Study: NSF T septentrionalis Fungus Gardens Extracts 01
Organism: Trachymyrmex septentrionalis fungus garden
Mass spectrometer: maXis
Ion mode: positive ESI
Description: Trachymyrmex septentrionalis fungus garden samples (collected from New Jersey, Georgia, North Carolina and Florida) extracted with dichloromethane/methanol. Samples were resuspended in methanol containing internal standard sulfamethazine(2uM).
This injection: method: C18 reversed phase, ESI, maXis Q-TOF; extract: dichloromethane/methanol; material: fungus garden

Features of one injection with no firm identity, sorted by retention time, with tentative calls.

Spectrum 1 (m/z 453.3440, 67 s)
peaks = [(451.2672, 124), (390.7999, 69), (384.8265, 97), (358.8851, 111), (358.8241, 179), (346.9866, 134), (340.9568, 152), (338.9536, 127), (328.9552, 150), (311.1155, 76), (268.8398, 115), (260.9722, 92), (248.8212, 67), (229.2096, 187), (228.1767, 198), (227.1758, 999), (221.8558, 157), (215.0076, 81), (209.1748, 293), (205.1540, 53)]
Tentative composition C24H45N4O4+. This scan alone may not settle the call.

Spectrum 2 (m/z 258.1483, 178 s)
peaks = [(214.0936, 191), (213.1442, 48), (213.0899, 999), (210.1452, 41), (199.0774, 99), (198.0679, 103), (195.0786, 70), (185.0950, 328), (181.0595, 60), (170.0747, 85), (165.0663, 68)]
Neutral losses: C2H7N to 213.0899. Ranked ion formulas (unconfirmed): C16H20NO2+ (37% of fragment height). Top candidate: [M+H]+ of C16H19NO2. Under C16H20NO2+: fragment formulas: 213.0899 C14H13O2+, 185.0950 C13H13O+.

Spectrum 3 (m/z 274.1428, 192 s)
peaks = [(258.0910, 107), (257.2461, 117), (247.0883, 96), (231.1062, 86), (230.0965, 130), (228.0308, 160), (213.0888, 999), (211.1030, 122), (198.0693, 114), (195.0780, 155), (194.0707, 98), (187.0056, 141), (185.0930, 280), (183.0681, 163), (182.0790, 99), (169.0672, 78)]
Tentative composition C16H20NO3+. Much of the strong signal is not assigned to this ion.

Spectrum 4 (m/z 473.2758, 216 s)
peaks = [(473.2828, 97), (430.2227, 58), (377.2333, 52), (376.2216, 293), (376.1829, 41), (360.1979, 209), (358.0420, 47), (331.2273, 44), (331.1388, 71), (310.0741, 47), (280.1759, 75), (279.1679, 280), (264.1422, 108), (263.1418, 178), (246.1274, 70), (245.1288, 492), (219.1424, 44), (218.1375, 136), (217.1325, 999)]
Tentative composition C25H37N4O5+.
Annotated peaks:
376.2216 = C20H30N3O4+ (loss of C5H7NO)
331.2273 = C21H31O3+
331.1388 = C16H19N4O4+
246.1274 = C18H16N+
245.1288 = C14H17N2O2+
217.1325 = C13H17N2O+

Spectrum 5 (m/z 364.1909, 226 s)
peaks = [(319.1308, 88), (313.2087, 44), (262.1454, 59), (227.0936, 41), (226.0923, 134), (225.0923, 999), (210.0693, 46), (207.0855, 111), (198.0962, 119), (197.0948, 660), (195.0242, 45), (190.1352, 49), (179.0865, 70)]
Tentative composition C23H26NO3+. This scan alone may not settle the call.

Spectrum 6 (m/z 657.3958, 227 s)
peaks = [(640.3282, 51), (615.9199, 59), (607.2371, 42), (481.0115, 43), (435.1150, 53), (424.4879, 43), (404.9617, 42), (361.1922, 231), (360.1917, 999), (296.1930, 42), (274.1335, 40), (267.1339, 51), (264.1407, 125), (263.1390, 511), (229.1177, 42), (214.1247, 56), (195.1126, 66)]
Tentative composition C34H53N6O7+.
Annotated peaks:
360.1917 = C19H26N3O4+
296.1930 = C10H26N5O5+
274.1335 = C18H16N3+
263.1390 = C14H19N2O3+
229.1177 = C10H17N2O4+
195.1126 = C10H15N2O2+
Structure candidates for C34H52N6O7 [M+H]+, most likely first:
CC(C)C(N)C(=O)NC(C(=O)NC(C(=O)N1CCCC1C(=O)N1CCCC1C(=O)NC(Cc1ccccc1)C(=O)O)C(C)C)C(C)C (18%)
other (82%)

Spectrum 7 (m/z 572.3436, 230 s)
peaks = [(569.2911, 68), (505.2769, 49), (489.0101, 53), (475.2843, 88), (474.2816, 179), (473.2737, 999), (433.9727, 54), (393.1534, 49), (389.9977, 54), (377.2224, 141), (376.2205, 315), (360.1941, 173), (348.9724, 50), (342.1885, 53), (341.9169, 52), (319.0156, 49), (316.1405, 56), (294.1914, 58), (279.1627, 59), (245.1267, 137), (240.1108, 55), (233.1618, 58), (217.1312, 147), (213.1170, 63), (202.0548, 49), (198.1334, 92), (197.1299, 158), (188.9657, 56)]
Tentative composition C30H46N5O6+. This scan alone may not settle the call.
Annotated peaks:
474.2816 = C25H38N4O5+•
473.2737 = C25H37N4O5+ (loss of C5H9NO)
376.2205 = C15H30N5O6+
360.1941 = C21H28O5+•
316.1405 = C15H18N5O3+

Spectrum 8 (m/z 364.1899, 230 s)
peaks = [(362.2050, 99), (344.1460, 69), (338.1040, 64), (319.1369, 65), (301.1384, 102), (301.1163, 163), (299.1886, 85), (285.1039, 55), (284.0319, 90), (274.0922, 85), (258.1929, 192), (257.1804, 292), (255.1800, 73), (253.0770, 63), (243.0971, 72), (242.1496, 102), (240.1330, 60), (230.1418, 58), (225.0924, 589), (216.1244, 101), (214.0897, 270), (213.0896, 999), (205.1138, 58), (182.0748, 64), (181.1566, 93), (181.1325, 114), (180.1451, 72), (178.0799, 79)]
Tentative composition C23H26NO3+. This scan alone may not settle the call.

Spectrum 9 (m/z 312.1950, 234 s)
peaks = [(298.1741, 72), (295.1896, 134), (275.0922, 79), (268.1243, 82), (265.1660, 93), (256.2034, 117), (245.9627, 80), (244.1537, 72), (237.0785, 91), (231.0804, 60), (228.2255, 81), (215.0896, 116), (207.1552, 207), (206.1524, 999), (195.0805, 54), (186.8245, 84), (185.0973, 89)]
Tentative composition C20H26NO2+. This scan alone may not settle the call.

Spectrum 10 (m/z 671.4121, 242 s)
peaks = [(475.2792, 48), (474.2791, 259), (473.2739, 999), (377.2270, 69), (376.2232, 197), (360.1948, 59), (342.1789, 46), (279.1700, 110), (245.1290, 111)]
[M+H]+ of C35H54N6O7; a weak lead is CC(C)CC(NC(=O)C(Cc1ccccc1)NC(=O)C1CCCN1C(=O)C1CCCN1C(=O)C(NC(=O)C(N)C(C)C)C(C)C)C(=O)O or something close to it. Class: Polypeptides.
Annotated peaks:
473.2739 = C25H37N4O5+
376.2232 = C20H30N3O4+
360.1948 = C24H26NO2+
279.1700 = C15H23N2O3+
245.1290 = C14H17N2O2+
Structure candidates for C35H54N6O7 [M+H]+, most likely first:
CC(C)CC(NC(=O)C(Cc1ccccc1)NC(=O)C1CCCN1C(=O)C1CCCN1C(=O)C(NC(=O)C(N)C(C)C)C(C)C)C(=O)O (57%)
CCC(C)C(NC(=O)C(Cc1ccccc1)NC(=O)C1CCCN1C(=O)C1CCCN1C(=O)C(NC(=O)C(N)C(C)C)C(C)C)C(=O)O (in silico) (5%)
other (38%)

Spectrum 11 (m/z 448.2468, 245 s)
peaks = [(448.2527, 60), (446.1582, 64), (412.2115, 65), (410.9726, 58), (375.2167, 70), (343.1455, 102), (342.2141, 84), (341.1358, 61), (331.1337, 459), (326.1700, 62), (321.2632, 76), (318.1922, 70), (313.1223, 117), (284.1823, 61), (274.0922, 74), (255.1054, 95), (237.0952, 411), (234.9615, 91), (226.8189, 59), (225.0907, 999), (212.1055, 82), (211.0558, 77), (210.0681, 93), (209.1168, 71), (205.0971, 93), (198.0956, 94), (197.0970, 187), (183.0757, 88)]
Tentative composition C28H34NO4+. This scan alone may not settle the call.
Annotated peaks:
448.2527 = C28H34NO4+ (precursor)
331.1337 = C22H19O3+
225.0907 = C15H13O2+
209.1168 = C12H17O3+

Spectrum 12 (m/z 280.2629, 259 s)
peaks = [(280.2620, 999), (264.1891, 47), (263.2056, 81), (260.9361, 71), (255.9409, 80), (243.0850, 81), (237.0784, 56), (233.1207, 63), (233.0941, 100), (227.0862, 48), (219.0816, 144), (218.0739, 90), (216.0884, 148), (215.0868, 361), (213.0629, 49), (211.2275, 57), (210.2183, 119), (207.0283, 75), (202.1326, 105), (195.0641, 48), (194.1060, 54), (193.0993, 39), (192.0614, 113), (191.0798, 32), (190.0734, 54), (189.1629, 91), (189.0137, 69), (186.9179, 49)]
Tentative composition C18H34NO+. Much of the strong signal is not assigned to this ion.

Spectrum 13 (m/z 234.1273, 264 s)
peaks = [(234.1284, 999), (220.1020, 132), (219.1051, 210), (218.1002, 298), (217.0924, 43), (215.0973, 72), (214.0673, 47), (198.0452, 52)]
Tentative composition C17H16N+. This spectrum alone may not be enough to confirm it.

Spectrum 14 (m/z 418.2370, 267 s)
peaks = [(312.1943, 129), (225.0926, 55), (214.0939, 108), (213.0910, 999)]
Likely formula C27H31NO3 ([M+H]+, ion C27H32NO3+).
Annotated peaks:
312.1943 = C20H26NO2+
213.0910 = C14H13O2+

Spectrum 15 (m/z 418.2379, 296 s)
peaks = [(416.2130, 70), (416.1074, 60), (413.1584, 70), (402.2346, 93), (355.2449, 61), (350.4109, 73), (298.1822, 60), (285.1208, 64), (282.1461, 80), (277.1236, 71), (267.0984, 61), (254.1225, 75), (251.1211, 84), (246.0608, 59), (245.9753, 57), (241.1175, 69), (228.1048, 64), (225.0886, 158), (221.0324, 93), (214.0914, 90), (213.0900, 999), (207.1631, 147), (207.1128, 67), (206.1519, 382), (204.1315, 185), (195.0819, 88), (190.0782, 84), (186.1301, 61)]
Tentative composition C27H32NO3+. This scan alone may not settle the call.
Annotated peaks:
213.0900 = C14H13O2+

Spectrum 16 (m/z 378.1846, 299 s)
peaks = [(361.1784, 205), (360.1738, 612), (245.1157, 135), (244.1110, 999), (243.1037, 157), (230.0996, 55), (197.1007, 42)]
Likely formula C27H23NO ([M+H]+, ion C27H24NO+).
Annotated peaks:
360.1738 = C27H22N+ (loss of H2O)
244.1110 = C18H14N+
243.1037 = C18H13N+•

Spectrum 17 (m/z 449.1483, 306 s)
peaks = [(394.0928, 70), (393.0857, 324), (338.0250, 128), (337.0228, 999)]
Neutral losses: C4H8 to 393.0857. Ranked ion formulas (unconfirmed): C20H25N4O6S+ (73% of fragment height).

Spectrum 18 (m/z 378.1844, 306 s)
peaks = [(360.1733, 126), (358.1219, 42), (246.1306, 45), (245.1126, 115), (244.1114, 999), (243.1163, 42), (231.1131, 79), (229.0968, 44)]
Tentative composition C27H24NO+. This scan alone may not settle the call.
Annotated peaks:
360.1733 = C27H22N+ (loss of H2O)
244.1114 = C18H14N+
243.1163 = C19H15+

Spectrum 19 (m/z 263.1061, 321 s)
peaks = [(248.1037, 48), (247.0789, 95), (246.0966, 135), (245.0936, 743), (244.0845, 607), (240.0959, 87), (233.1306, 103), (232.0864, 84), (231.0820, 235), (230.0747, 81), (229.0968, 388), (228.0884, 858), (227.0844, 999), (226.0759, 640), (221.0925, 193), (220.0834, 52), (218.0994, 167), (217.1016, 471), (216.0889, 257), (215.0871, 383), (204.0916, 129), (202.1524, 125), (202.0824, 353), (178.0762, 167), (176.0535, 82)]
Tentative composition C18H15O2+. This spectrum alone may not be enough to confirm it.
